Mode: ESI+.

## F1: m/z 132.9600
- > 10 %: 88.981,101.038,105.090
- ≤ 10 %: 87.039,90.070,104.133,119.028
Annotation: Likely inorganic or metal-containing ion. A better scan would help confirm this. Retention time: 11.2 min.

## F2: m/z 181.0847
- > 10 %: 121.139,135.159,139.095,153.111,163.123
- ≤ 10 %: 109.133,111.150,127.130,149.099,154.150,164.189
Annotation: Tentative composition C10H13O3+. A better scan would help confirm this. Much of the strong signal is not assigned to this ion. Retention time: 11.2 min.

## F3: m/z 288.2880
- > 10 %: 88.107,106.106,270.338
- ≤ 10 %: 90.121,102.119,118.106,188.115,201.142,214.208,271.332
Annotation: Tentative composition C17H38NO2+. A better scan would help confirm this. Much of the strong signal is not assigned to this ion. Retention time: 11.2 min.

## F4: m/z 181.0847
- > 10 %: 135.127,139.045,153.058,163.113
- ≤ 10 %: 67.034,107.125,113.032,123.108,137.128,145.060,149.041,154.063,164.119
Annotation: Tentative composition C10H13O3+. A better scan would help confirm this. Much of the strong signal is not assigned to this ion. Retention time: 11.2 min.

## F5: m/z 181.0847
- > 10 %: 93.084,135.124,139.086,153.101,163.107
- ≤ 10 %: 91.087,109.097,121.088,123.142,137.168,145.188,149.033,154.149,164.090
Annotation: Tentative composition C10H13O3+. A better scan would help confirm this. Much of the strong signal is not assigned to this ion. Retention time: 11.2 min.

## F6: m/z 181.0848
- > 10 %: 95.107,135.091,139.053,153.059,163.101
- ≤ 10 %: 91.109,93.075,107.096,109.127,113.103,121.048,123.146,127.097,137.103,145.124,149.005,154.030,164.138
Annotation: Tentative composition C10H13O3+. A better scan would help confirm this. Much of the strong signal is not assigned to this ion. Retention time: 11.2 min.

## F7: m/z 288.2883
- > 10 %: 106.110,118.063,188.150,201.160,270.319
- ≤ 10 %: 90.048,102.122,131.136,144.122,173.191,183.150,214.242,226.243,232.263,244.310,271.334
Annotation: Tentative composition C17H38NO2+. A better scan would help confirm this. Much of the strong signal is not assigned to this ion. Retention time: 11.2 min.

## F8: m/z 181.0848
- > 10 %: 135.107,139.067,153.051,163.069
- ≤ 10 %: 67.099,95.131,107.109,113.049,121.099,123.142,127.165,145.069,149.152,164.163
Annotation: Tentative composition C10H13O3+. A better scan would help confirm this. Much of the strong signal is not assigned to this ion. Retention time: 11.2 min.

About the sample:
Organism or sample type: Homo sapiens
MS platform: LTQ Orbitrap Velos (Thermo Scientific)
Sample metadata: material: maternal plasma
Title: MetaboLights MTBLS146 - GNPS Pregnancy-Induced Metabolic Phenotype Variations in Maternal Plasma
